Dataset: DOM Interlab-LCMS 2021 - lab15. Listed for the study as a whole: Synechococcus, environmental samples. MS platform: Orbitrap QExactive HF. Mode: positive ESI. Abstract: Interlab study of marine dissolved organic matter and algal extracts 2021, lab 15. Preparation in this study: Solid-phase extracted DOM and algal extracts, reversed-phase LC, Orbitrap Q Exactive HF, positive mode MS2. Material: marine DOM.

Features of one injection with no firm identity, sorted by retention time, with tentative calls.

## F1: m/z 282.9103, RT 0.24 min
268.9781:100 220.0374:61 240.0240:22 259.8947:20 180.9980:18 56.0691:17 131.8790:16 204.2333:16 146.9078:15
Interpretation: Likely inorganic or metal-containing ion. A better scan would help confirm this.

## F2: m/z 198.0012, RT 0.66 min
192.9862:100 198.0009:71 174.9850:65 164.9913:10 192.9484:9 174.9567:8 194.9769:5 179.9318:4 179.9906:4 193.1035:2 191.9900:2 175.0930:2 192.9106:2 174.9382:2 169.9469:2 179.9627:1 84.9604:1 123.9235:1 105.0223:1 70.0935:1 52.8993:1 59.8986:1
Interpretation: Probably not a sample metabolite as such: calcium adduct ion, CaC5H8N3OS+.

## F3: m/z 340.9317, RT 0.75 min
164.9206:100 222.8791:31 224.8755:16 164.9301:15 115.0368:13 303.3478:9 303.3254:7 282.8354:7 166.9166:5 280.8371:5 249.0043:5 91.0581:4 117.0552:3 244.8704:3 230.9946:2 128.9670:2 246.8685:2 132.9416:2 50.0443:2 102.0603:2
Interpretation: Likely inorganic or metal-containing ion.

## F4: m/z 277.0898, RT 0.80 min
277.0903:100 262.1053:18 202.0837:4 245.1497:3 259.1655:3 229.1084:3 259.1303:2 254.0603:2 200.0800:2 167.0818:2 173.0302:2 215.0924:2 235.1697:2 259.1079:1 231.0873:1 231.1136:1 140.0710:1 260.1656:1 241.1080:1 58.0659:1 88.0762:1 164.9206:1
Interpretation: Low-mass fragments fit 140.0710 C7H10NO2+, 88.0762 C4H10NO+, 58.0659 C3H8N+.

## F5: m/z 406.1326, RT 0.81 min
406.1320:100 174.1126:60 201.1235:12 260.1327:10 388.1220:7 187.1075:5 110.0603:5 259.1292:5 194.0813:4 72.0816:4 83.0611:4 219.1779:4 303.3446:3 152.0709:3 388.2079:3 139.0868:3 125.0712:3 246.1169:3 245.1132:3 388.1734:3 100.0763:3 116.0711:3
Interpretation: Mass differences fit H2O to 388.1220. Low-mass fragments fit 110.0603 C6H8NO+, 83.0611 C4H7N2+, 72.0816 C4H10N+.

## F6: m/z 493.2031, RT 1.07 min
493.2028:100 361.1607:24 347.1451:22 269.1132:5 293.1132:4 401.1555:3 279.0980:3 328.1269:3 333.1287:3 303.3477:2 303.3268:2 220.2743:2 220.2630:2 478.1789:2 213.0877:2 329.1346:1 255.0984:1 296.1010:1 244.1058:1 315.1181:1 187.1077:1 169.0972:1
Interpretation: Mass differences fit C5H8O4 to 361.1607, C6H10O4 to 347.1451.

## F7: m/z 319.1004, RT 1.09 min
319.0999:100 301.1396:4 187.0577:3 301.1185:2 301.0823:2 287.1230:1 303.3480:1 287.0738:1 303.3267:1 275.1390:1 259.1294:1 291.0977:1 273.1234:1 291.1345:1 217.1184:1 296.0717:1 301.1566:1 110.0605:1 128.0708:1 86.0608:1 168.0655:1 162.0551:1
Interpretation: Mass differences fit C5H8O4 to 187.0577. Low-mass fragments fit 110.0605 C6H8NO+, 86.0608 C4H8NO+.

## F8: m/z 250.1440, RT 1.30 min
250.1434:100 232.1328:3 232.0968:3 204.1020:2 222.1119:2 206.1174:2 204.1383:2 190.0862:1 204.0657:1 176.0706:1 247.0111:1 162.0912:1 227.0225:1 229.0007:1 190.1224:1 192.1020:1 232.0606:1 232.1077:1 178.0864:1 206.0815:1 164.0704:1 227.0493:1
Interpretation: Composition C14H20NO3+; not identified further.

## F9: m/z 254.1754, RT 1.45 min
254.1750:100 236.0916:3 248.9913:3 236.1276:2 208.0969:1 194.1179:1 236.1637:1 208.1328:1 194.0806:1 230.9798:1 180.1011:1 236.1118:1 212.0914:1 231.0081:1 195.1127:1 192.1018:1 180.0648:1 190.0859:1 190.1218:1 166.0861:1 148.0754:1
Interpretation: Tentative composition C14H24NO3+. This spectrum alone may not be enough to confirm it.

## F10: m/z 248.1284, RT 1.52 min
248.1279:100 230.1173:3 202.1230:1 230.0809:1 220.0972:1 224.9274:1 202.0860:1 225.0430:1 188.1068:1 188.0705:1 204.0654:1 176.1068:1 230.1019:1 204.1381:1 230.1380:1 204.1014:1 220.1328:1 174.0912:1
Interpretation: Composition C14H18NO3+; not identified further. A better scan would help confirm this.

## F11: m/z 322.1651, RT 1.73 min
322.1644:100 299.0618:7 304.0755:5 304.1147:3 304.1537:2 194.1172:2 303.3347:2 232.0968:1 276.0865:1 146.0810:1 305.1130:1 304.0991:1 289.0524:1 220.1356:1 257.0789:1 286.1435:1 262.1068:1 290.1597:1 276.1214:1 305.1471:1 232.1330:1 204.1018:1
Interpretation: Tentative composition C17H24NO5+.

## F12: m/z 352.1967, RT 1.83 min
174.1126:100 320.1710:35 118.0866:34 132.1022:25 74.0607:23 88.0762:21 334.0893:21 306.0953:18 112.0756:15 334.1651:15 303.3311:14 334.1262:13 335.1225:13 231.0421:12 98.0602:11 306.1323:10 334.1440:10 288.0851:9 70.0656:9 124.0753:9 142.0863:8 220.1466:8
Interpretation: Likely formula C15H29NO8 ([M+H]+, ion C15H30NO8+).
Peak formulas, by exact mass: 320.1710 = C14H26NO7+ (loss of CH4O); 174.1126 = C8H16NO3+; 142.0863 = C7H12NO2+; 132.1022 = C6H14NO2+; 124.0753 = C7H10NO+; 118.0866 = C5H12NO2+; 112.0756 = C6H10NO+; 98.0602 = C5H8NO+; 88.0762 = C4H10NO+; 74.0607 = C3H8NO+; 70.0656 = C4H8N+

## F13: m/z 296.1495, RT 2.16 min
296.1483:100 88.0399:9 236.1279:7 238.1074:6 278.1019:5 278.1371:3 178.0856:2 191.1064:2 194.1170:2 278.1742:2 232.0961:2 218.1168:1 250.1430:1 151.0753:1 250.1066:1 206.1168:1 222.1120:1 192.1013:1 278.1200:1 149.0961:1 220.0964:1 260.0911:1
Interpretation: Formula candidates: C15H22NO5+ (score 0.88, explains 34%). If right, neutral C15H21NO5, [M+H]+. If C15H22NO5+: main product ions: 238.1074 C12H16NO4+, 236.1279 C13H18NO3+, 191.1064 C12H15O2+, 151.0753 C9H11O2+, 149.0961 C10H13O+, 88.0399 C3H6NO2+.

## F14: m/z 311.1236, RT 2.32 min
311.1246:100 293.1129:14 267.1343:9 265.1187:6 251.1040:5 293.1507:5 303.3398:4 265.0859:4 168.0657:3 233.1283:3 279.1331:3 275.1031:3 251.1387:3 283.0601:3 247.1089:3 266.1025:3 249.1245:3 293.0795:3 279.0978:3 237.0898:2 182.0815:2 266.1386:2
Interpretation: Composition C14H19N2O6+; not identified further.
Peak formulas, by exact mass: 311.1246 = C14H19N2O6+ (precursor); 279.0978 = C13H15N2O5+ (loss of CH4O); 275.1031 = C14H15N2O4+ (loss of 2 H2O); 267.1343 = C13H19N2O4+ (loss of CO2); 266.1025 = C13H16NO5+ (loss of CH3NO); 265.1187 = C13H17N2O4+ (loss of CH2O2); 251.1040 = C12H15N2O4+ (loss of C2H4O2); 249.1245 = C13H17N2O3+ (loss of CH2O3); 247.1089 = C13H15N2O3+ (loss of CH2O2 + H2O); 233.1283 = C13H17N2O2+ (loss of CH2O4); 182.0815 = C9H12NO3+; 168.0657 = C8H10NO3+

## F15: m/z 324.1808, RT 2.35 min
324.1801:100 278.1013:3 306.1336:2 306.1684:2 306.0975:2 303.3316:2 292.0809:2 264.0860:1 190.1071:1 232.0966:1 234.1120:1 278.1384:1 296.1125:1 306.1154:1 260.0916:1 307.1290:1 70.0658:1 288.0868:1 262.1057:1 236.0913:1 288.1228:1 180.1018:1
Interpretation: Low-mass fragments fit 70.0658 C4H8N+. Possible markers: 70.0658 (proline immonium).
